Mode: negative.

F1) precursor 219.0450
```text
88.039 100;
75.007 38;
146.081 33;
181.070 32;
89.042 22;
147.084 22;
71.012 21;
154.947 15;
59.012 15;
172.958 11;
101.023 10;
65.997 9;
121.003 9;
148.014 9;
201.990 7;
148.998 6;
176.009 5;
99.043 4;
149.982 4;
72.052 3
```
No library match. No formula scored well. Fragments with one fitting formula: 88.039 C3H6NO2-, 71.012 C3H3O2-, 59.012 C2H3O2-.

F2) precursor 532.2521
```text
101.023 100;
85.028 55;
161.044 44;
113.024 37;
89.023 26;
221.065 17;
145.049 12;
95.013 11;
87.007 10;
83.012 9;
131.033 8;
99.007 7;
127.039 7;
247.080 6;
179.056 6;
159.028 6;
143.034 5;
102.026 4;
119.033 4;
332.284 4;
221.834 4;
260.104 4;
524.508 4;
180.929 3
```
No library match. Ranked ion formulas (unconfirmed): C21H43NO12P- 0.51; C28H38NO9- 0.10. Fragments with one fitting formula: 113.024 C5H5O3-, 89.023 C3H5O3-, 87.007 C3H3O3-.

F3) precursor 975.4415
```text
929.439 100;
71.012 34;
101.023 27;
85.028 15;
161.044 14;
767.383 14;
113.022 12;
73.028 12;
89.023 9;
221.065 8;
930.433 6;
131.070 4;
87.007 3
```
Ion formula probably C46H71O22-.

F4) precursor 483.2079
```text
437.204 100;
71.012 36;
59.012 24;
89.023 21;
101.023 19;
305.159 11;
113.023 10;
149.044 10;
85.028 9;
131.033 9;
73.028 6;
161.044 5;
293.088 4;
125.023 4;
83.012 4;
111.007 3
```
Main product ions: 89.023 C3H5O3-, 71.012 C3H3O2-, 59.012 C2H3O2-. The ion is C20H35O13-.

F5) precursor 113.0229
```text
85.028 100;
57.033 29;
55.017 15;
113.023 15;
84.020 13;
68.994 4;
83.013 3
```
Likely formula C5H6O3 ([M-H]-, ion C5H5O3-).
Chance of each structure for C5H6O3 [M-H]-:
CC1=C(O)C(=O)CO1, p=0.39
2-methyloxolane-3,4-dione, CC1OCC(=O)C1=O, p=0.06
3-hydroxy-2H-pyran-5-one, O=C1C=C(O)COC1, p=0.04
other, p=0.51

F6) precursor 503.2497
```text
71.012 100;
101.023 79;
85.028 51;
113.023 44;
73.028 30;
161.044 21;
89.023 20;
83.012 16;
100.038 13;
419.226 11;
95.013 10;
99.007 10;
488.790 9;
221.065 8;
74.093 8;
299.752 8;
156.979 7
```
Main product ions: 101.023 C4H5O3-, 85.028 C4H5O2-, 71.012 C3H3O2-. Ion formula probably C24H39O11-.

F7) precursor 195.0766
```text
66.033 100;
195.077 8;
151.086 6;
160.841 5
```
Likely formula C9H12N2O3 ([M-H]-, ion C9H11N2O3-).

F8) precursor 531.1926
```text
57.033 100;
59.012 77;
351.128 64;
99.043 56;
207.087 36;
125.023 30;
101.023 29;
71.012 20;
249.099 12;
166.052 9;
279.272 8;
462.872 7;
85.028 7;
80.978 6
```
Ion formula probably C20H35O16-.

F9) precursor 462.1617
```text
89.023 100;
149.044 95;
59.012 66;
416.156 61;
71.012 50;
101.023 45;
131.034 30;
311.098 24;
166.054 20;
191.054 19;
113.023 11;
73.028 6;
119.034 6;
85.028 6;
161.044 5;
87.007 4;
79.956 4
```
Fragment formulas: 149.044 C5H9O5-, 89.023 C3H5O3-, 59.012 C2H3O2-. Ion formula probably C19H28NO12-.

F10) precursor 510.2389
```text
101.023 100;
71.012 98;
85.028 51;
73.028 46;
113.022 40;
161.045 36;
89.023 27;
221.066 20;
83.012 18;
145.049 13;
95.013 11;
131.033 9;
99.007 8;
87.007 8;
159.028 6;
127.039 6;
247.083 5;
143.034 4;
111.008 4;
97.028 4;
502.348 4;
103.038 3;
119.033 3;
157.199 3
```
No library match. No formula scored well. Fragments with one fitting formula: 89.023 C3H5O3-, 87.007 C3H3O3-, 73.028 C3H5O2-, 71.012 C3H3O2-.

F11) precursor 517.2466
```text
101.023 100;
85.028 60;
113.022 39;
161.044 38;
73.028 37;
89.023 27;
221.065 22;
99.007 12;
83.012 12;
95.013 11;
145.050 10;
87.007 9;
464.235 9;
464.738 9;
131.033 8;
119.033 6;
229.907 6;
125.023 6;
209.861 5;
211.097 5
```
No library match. Ranked ion formulas (unconfirmed): C28H37O9- 0.16. Fragments with one fitting formula: 89.023 C3H5O3-, 87.007 C3H3O3-, 73.028 C3H5O2-.

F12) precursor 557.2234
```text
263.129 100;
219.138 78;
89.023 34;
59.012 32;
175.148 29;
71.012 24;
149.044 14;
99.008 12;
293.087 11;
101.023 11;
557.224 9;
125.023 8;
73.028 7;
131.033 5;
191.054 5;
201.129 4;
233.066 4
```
Likely formula C26H38O13 ([M-H]-, ion C26H37O13-).
Chance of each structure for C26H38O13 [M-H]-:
CC1=CC2OC(=O)C(C)C2CCC(C(=O)OC2OC(COC3OCC(O)(CO)C3O)C(O)C(O)C2O)=CCC1 (in silico), p=0.14
C=C1C=CC(OC2OC(COC3OCC(O)(CO)C3O)C(O)C(O)C2O)C2(C)CCC3C(OC(=O)C3(C)O)C12, p=0.05
other, p=0.81

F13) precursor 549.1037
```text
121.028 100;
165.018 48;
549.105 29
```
Tentatively O=C(O)c1ccc(C(=O)OCCOC(=O)c2ccc(C(=O)OCCOC(=O)c3ccc(C(=O)O)cc3)cc2)cc1 or a related isomer (C28H22O12, [M-H]-).
Chance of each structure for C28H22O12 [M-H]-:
O=C(O)c1ccc(C(=O)OCCOC(=O)c2ccc(C(=O)OCCOC(=O)c3ccc(C(=O)O)cc3)cc2)cc1, p=0.38
other, p=0.62

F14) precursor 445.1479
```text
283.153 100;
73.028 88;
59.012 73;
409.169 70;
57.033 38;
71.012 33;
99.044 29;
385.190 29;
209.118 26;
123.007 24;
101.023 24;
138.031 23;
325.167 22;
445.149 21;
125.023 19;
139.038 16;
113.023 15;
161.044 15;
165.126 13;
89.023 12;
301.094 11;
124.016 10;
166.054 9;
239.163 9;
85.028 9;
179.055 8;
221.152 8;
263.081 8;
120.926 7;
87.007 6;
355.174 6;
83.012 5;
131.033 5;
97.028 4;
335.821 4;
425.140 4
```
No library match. No formula scored well. Mass differences fit HCl to 409.169. Fragments with one fitting formula: 113.023 C5H5O3-, 101.023 C4H5O3-, 89.023 C3H5O3-, 87.007 C3H3O3-, 73.028 C3H5O2-, 71.012 C3H3O2-, 59.012 C2H3O2-, 57.033 C3H5O-.

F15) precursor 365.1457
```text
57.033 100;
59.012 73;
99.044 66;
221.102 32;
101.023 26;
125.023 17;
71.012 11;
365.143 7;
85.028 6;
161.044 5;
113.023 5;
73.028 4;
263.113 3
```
Tentatively CC(C)OC1OC(COC(=O)CC(C)(O)CC(=O)O)C(O)C(O)C1O or a related isomer (C15H26O10, [M-H]-).
Chance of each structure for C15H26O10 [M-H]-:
CC(C)OC1OC(COC(=O)CC(C)(O)CC(=O)O)C(O)C(O)C1O, p=0.26
CC(C)OC1OC(CO)C(OC(=O)CC(C)(O)CC(=O)O)C(O)C1O, p=0.08
other, p=0.66
